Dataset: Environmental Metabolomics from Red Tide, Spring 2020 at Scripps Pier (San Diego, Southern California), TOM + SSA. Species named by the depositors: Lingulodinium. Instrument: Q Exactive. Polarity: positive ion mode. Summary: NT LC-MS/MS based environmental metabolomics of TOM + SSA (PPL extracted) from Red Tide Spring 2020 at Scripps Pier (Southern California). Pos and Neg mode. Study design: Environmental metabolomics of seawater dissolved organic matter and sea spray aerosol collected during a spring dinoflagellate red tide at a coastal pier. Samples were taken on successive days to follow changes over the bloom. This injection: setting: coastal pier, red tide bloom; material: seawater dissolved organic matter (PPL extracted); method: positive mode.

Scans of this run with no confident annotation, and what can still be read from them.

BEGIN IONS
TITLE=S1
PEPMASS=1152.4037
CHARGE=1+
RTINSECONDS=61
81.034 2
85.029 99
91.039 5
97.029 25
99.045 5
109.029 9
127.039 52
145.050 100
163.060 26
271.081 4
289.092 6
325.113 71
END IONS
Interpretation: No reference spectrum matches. Formula: undetermined. Fragments with one fitting formula: 163.060 C6H11O5+, 145.050 C6H9O4+, 127.039 C6H7O3+, 109.029 C6H5O2+, 97.029 C5H5O2+, 91.039 C3H7O3+.

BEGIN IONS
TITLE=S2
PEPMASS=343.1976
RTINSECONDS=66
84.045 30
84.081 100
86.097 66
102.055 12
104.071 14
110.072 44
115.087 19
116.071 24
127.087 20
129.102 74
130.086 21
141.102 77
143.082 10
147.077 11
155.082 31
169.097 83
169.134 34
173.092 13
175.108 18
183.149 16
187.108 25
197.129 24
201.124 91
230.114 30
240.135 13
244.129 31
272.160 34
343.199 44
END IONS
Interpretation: Best ion formula, uncertain: C15H27N4O5+.
Peaks: 343.199 C15H27N4O5+ precursor; 272.160 C12H22N3O4+ (C3H5NO lost); 244.129 C10H18N3O4+ (C5H9NO lost); 240.135 C11H18N3O3+; 230.114 C9H16N3O4+; 201.124 C9H17N2O3+; 197.129 C10H17N2O2+; 187.108 C8H15N2O3+; 183.149 C10H19N2O+; 175.108 C7H15N2O3+; 173.092 C7H13N2O3+; 169.134 C9H17N2O+; 169.097 C8H13N2O2+; 155.082 C7H11N2O2+; 147.077 C5H11N2O3+; 143.082 C6H11N2O2+; 141.102 C7H13N2O+; 130.086 C6H12NO2+; 129.102 C6H13N2O+; 127.087 C6H11N2O+; 116.071 C5H10NO2+; 115.087 C5H11N2O+; 110.072 C5H8N3+; 104.071 C4H10NO2+; 102.055 C4H8NO2+; 86.097 C5H12N+; 84.081 C5H10N+; 84.045 C4H6NO+

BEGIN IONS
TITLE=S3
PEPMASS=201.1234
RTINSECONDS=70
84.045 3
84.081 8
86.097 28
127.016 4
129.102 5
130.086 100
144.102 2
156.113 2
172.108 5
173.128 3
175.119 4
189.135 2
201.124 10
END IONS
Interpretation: Ion C9H17N2O3+, likely [M+H]+ of C9H16N2O3; structure open. Class: Carboxylic acids and derivatives.
Peaks: 201.124 C9H17N2O3+ precursor; 130.086 C6H12NO2+ (C3H5NO lost); 129.102 C6H13N2O+ (C3H4O2 lost); 86.097 C5H12N+; 84.081 C5H10N+

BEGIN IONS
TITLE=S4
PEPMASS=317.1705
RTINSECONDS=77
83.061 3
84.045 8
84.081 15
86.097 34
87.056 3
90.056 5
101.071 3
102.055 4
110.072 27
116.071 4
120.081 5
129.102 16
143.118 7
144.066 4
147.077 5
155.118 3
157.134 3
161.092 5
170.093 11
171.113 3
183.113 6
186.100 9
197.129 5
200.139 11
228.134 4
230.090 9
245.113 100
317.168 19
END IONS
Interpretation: Best ion formula, uncertain: C14H25N2O6+. Class: Carboxylic acids and derivatives. This scan alone may not settle the call.
Peaks: 317.168 C14H25N2O6+ precursor; 245.113 C10H17N2O5+ (C4H8O lost); 197.129 C10H17N2O2+; 183.113 C9H15N2O2+; 161.092 C6H13N2O3+; 147.077 C5H11N2O3+; 143.118 C7H15N2O+; 129.102 C6H13N2O+; 90.056 C3H8NO2+; 86.097 C5H12N+; 84.081 C5H10N+; 84.045 C4H6NO+

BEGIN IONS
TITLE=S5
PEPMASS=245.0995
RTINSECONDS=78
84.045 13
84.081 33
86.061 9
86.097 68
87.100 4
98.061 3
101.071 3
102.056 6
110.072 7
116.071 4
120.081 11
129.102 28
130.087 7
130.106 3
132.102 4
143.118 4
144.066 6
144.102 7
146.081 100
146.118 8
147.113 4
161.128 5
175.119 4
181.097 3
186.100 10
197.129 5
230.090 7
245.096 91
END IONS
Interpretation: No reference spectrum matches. Formula: undetermined. Fragments with one fitting formula: 129.102 C6H13N2O+, 110.072 C5H8N3+, 102.056 C4H8NO2+.

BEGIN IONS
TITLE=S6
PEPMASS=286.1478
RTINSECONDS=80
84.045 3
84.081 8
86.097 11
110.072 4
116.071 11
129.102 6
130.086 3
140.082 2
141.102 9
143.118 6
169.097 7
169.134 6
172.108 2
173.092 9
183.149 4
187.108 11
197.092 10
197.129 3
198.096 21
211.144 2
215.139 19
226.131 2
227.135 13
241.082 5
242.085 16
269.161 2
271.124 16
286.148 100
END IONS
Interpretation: Ion formula C13H21N2O5+; adduct and structure open. Class: Carboxylic acids and derivatives. What was isolated is the M+1 isotope of that ion.

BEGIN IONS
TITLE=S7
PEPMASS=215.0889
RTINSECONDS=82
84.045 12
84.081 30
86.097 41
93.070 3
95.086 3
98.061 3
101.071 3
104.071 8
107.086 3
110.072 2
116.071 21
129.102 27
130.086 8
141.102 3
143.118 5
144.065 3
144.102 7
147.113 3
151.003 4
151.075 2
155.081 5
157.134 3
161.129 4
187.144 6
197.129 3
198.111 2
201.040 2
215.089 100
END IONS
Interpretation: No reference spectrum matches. Formula: undetermined. Fragments with one fitting formula: 155.081 C7H11N2O2+, 144.065 C6H10NO3+, 141.102 C7H13N2O+, 110.072 C5H8N3+, 98.061 C5H8NO+.

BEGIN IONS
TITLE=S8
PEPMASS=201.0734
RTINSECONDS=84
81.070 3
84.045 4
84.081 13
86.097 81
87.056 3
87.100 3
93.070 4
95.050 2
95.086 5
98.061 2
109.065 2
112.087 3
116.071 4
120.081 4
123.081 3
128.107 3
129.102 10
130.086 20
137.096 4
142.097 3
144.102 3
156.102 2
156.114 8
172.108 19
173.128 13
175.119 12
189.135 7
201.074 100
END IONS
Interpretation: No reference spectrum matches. Formula: undetermined.

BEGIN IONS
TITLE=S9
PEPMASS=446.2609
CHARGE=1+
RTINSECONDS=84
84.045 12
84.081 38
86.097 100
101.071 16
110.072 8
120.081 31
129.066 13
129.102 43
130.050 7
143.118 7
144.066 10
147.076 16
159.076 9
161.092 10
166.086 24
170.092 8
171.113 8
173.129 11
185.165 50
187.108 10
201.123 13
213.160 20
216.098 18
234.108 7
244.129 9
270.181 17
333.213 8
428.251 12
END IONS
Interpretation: Best ion formula, uncertain: C19H36N5O7+.
Peaks: 428.251 C19H34N5O6+ (H2O lost); 333.213 C14H29N4O5+; 270.181 C13H24N3O3+; 244.129 C10H18N3O4+; 234.108 C8H16N3O5+; 216.098 C8H14N3O4+; 213.160 C11H21N2O2+; 201.123 C9H17N2O3+; 187.108 C8H15N2O3+; 185.165 C10H21N2O+; 173.129 C8H17N2O2+; 171.113 C8H15N2O2+; 170.092 C7H12N3O2+; 166.086 C9H12NO2+; 161.092 C6H13N2O3+; 159.076 C6H11N2O3+; 147.076 C5H11N2O3+; 144.066 C6H10NO3+; 143.118 C7H15N2O+; 130.050 C5H8NO3+; 129.102 C6H13N2O+; 129.066 C5H9N2O2+; 110.072 C5H8N3+; 101.071 C4H9N2O+; 86.097 C5H12N+; 84.081 C5H10N+; 84.045 C4H6NO+

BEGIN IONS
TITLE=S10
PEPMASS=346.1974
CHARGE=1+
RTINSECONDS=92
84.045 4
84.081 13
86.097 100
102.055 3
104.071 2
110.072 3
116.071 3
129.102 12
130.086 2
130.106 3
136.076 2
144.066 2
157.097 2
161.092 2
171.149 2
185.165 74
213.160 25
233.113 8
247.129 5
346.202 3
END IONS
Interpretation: Ion C15H28N3O6+, likely [M+H]+ of C15H27N3O6; structure open. Class: Polypeptides.
Peaks: 247.129 C10H19N2O5+ (C5H9NO lost); 233.113 C9H17N2O5+; 213.160 C11H21N2O2+; 185.165 C10H21N2O+; 129.102 C6H13N2O+; 86.097 C5H12N+; 84.081 C5H10N+; 84.045 C4H6NO+
Chance of each structure for C15H27N3O6 [M+H]+: Leu-Val-Asp, CC(C)CC(N)C(=O)NC(C(=O)NC(CC(=O)O)C(=O)O)C(C)C, p=30%; Ile-Val-Asp, CCC(C)C(N)C(=O)NC(C(=O)NC(CC(=O)O)C(=O)O)C(C)C, p=10%; not listed, p=60%

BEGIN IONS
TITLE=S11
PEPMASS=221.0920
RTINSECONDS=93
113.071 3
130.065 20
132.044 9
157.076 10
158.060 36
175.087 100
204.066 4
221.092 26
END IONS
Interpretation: Tentatively Oxindolylalanine, NC(CC1C(=O)Nc2ccccc21)C(=O)O (C11H12N2O3, [M+H]+). Class: Indoles and derivatives.
Peaks: 221.092 C11H13N2O3+ precursor; 175.087 C10H11N2O+ (CH2O2 lost); 158.060 C10H8NO+ (CH5NO2 lost); 157.076 C10H9N2+ (CH2O2 + H2O lost); 132.044 C8H6NO+ (C3H7NO2 lost); 130.065 C9H8N+ (C2H5NO3 lost)
Chance of each structure for C11H12N2O3 [M+H]+: Oxindolylalanine, NC(CC1C(=O)Nc2ccccc21)C(=O)O, p=64%; O=C(O)C1CC2c3ccccc3NOC2N1, p=4%; 2-(3-amino-2-oxo-3,4-dihydro-1H-quinolin-4-yl)acetic acid, NC1C(=O)Nc2ccccc2C1CC(=O)O, p=4%; O=C(O)C1CC2(O)c3ccccc3NC2N1, p=3%; not listed, p=25%

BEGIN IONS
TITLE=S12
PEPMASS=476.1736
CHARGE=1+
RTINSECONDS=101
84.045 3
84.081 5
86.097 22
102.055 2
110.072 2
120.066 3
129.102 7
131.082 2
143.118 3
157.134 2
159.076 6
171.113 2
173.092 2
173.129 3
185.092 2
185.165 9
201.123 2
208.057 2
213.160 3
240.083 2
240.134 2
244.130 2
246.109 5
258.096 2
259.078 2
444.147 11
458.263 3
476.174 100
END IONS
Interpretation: Best ion formula, uncertain: C18H31NNaO12+.
Peaks: 476.174 C18H31NNaO12+ precursor; 444.147 C17H27NNaO11+ (CH4O lost); 258.096 C9H17NNaO6+; 208.057 C8H11NNaO4+; 102.055 C4H8NO2+; 86.097 C5H12N+; 84.081 C5H10N+; 84.045 C4H6NO+

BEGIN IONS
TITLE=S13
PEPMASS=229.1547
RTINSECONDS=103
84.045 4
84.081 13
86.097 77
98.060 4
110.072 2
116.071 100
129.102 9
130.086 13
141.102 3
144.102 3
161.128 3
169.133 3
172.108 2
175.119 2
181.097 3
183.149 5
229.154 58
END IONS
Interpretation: [M+H]+ of C11H20N2O3; a weak lead is H-Ile-Pro-OH, CCC(C)C(N)C(=O)N1CCCC1C(=O)O or something close to it. Class: Carboxylic acids and derivatives.
Peaks: 229.154 C11H21N2O3+ precursor; 183.149 C10H19N2O+ (CH2O2 lost); 130.086 C6H12NO2+ (C5H9NO lost); 129.102 C6H13N2O+; 116.071 C5H10NO2+; 86.097 C5H12N+; 84.081 C5H10N+
Chance of each structure for C11H20N2O3 [M+H]+: H-Ile-Pro-OH, CCC(C)C(N)C(=O)N1CCCC1C(=O)O, p=18%; Leucylproline, CC(C)CC(N)C(=O)N1CCCC1C(=O)O, p=14%; not listed, p=68%

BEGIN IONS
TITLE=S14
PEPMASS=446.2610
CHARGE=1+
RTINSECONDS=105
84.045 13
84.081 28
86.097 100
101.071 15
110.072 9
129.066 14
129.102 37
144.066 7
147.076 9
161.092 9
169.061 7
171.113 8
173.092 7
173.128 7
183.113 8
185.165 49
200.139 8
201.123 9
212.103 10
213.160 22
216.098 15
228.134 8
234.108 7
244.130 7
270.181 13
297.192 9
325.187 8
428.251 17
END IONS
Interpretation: Best ion formula, uncertain: C19H36N5O7+.
Peaks: 428.251 C19H34N5O6+ (H2O lost); 325.187 C15H25N4O4+; 270.181 C13H24N3O3+; 244.130 C10H18N3O4+; 234.108 C8H16N3O5+; 228.134 C10H18N3O3+; 216.098 C8H14N3O4+; 213.160 C11H21N2O2+; 212.103 C9H14N3O3+; 201.123 C9H17N2O3+; 200.139 C9H18N3O2+; 185.165 C10H21N2O+; 183.113 C9H15N2O2+; 173.128 C8H17N2O2+; 173.092 C7H13N2O3+; 171.113 C8H15N2O2+; 169.061 C7H9N2O3+; 161.092 C6H13N2O3+; 147.076 C5H11N2O3+; 144.066 C6H10NO3+; 129.102 C6H13N2O+; 129.066 C5H9N2O2+; 110.072 C5H8N3+; 101.071 C4H9N2O+; 86.097 C5H12N+; 84.081 C5H10N+; 84.045 C4H6NO+

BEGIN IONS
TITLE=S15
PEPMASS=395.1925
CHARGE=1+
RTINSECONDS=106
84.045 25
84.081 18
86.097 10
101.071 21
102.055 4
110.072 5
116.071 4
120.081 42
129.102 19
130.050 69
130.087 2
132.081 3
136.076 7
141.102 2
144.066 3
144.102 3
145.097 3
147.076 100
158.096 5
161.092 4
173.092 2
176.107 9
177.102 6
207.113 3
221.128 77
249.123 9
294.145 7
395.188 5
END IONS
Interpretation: [M+H]+ of C18H26N4O6; a weak lead is Thr-Phe-Gln, CC(O)C(N)C(=O)NC(Cc1ccccc1)C(=O)NC(CCC(N)=O)C(=O)O or something close to it. Class: Polypeptides.
Peaks: 294.145 C14H20N3O4+; 249.123 C13H17N2O3+; 221.128 C12H17N2O2+; 177.102 C10H13N2O+; 176.107 C11H14NO+; 158.096 C11H12N+; 147.076 C5H11N2O3+; 136.076 C8H10NO+; 130.050 C5H8NO3+; 129.102 C6H13N2O+; 116.071 C5H10NO2+; 110.072 C5H8N3+; 102.055 C4H8NO2+; 101.071 C4H9N2O+; 86.097 C5H12N+; 84.081 C5H10N+; 84.045 C4H6NO+
Chance of each structure for C18H26N4O6 [M+H]+: Thr-Phe-Gln, CC(O)C(N)C(=O)NC(Cc1ccccc1)C(=O)NC(CCC(N)=O)C(=O)O, p=63%; not listed, p=37%

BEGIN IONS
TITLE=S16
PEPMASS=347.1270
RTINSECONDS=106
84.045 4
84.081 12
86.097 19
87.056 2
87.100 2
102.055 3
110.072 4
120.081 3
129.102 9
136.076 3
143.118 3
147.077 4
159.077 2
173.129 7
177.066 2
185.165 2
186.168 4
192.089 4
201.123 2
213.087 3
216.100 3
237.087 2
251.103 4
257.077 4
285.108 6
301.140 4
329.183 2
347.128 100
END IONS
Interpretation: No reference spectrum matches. Candidate ion formulas, none certain: C14H23N2O6S+ (score 0.49, explains 88%). Fragments with one fitting formula: 173.129 C8H17N2O2+, 159.077 C6H11N2O3+, 147.077 C5H11N2O3+, 143.118 C7H15N2O+, 136.076 C8H10NO+, 129.102 C6H13N2O+, 110.072 C5H8N3+, 102.055 C4H8NO2+, 87.056 C3H7N2O+, 86.097 C5H12N+, 84.081 C5H10N+, 84.045 C4H6NO+.

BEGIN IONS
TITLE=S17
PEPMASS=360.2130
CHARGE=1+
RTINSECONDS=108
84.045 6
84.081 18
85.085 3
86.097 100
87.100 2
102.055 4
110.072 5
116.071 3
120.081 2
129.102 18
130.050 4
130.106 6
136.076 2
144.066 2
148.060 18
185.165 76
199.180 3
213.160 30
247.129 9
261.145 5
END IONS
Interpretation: [M+H]+ of C16H29N3O6; a weak lead is Ile-Val-Glu, CCC(C)C(N)C(=O)NC(C(=O)NC(CCC(=O)O)C(=O)O)C(C)C or something close to it. Class: Polypeptides.
Peaks: 261.145 C11H21N2O5+ (C5H9NO lost); 247.129 C10H19N2O5+; 213.160 C11H21N2O2+; 185.165 C10H21N2O+; 148.060 C5H10NO4+; 130.050 C5H8NO3+; 129.102 C6H13N2O+; 110.072 C5H8N3+; 102.055 C4H8NO2+; 86.097 C5H12N+; 84.081 C5H10N+; 84.045 C4H6NO+
Chance of each structure for C16H29N3O6 [M+H]+: Leu-Val-Glu, CC(C)CC(N)C(=O)NC(C(=O)NC(CCC(=O)O)C(=O)O)C(C)C, p=18%; Ile-Val-Glu, CCC(C)C(N)C(=O)NC(C(=O)NC(CCC(=O)O)C(=O)O)C(C)C, p=9%; Val-Leu-Glu, CC(C)CC(NC(=O)C(N)C(C)C)C(=O)NC(CCC(=O)O)C(=O)O, p=4%; not listed, p=69%

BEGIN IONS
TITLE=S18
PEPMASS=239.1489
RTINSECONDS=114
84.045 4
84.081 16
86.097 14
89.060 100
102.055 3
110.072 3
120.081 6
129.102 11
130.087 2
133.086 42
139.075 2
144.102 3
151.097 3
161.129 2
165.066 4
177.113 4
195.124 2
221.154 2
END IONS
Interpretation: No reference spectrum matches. Formula: undetermined. Fragments with one fitting formula: 133.086 C6H13O3+, 129.102 C6H13N2O+, 89.060 C4H9O2+, 86.097 C5H12N+.

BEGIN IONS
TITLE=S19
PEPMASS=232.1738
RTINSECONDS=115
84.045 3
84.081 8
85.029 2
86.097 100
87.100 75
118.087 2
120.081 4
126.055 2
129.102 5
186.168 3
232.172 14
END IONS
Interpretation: [M+H]+ of C11H22N2O3; a weak lead is H-Ile-Val-OH, CCC(C)C(N)C(=O)NC(C(=O)O)C(C)C or something close to it. Class: Carboxylic acids and derivatives. What was isolated is the M+1 isotope of that ion.
